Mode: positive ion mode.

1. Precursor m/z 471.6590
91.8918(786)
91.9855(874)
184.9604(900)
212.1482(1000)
Reads as inorganic or metal-containing ion. (p = 0.65). Observed at 25.5 min. Collision energy 55.

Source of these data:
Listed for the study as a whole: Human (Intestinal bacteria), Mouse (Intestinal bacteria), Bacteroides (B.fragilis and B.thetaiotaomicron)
MS platform: Thermo Q-Exactive HF
Sample: method: Fmoc-derivatization-LC-HRMS; material: microbial cells; time: 24 h; treatment: 13C-labelled inulin tracer; sample source: mouse feces
Title: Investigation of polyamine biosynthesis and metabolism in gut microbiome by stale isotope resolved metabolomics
